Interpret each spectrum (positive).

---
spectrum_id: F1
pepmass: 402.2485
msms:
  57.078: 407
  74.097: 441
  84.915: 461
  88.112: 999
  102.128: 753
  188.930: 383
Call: Ion formula probably C20H36NO7+. A better scan would help confirm this. The spectrum may be mixed. It comes off at 347 s. Collision energy 30.

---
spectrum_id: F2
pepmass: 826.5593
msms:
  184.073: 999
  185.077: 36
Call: Ion formula probably C45H81NO10P+. It comes off at 347 s. Collision energy 30.
Chance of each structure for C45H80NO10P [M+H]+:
0.13 CCCCCCCCCCCCCCCCC(=O)OCC(COP(=O)([O-])OCC[N+](C)(C)C)OC(=O)CCCC=CCC1C=CC(=O)C1C=CC(O)CCCCC
0.07 CCCCCCCCCCCCCCCCC(=O)OC(COC(=O)CCCC=CCC1C=CC(=O)C1C=CC(O)CCCCC)COP(=O)([O-])OCC[N+](C)(C)C
0.80 other

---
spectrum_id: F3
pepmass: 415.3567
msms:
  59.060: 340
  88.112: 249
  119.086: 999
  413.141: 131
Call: Ion formula probably C28H47O2+. A better scan would help confirm this. The spectrum may be mixed. It comes off at 347 s. Collision energy 30.
Chance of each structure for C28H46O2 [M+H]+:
0.29 Cholesterol Formate, CC(C)CCCC(C)C1CCC2C3CC=C4CC(OC=O)CCC4(C)C3CCC12C
0.05 24-methylene-cholest-5-en-3beta,19-diol, C=C(CCC(C)C1CCC2C3CC=C4CC(O)CCC4(CO)C3CCC12C)C(C)C
0.04 CC(=CCC1=CC(=O)C(C)=C(C)C1=O)CCCC(C)CCCC(C)CCCC(C)C
0.03 CC(CCC1(C(C)C)CO1)C1CCC2C3CC=C4CC(O)CCC4(C)C3CCC12C
0.59 other

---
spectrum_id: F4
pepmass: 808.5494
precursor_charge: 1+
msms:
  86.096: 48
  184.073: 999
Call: Main product ions: 184.073 C5H15NO4P+, 86.096 C5H12N+. Ion formula probably C45H79NO9P+. It comes off at 347 s. Collision energy 30.

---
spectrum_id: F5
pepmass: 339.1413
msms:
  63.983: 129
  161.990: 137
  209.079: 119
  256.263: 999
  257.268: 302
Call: Ion formula C15H24NaO7+; adduct and structure open. This ion alone may not settle the call. The spectrum may be mixed. It comes off at 347 s. Collision energy 30.

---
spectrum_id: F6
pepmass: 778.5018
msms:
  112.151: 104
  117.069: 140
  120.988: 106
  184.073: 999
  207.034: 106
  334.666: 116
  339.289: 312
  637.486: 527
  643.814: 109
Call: Ion formula probably C43H73NO9P+. This ion alone may not settle the call. It comes off at 347 s. Collision energy 30.

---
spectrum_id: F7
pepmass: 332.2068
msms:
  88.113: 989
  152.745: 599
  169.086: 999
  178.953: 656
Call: Ion formula probably C16H30NO6+. A better scan would help confirm this. It comes off at 348 s. Collision energy 30.

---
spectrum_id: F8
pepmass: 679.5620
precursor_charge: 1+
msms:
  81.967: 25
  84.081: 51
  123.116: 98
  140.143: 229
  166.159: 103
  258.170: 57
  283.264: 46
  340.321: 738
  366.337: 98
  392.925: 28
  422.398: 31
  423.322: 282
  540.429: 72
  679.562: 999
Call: Assigned ions: 340.321 C21H42NO2+, 166.159 C11H20N+, 140.143 C9H18N+. Likely formula C40H74N2O6 ([M+H]+, ion C40H75N2O6+). It comes off at 348 s. Collision energy 30.

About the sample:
Species: Caenorhabditis elegans
Mass spectrometer: Thermo Orbitrap ID-X Tribrid
Material: whole worms (day 1 adults)
Medium: NGM plates with OP50, 51 mM NaCl
Time: day 1 adult
Genotype: osm-8(dr170) mutant
Method: positive mode lipidomics, C18
Sample metadata: sample source: C.Elegans tissue
Data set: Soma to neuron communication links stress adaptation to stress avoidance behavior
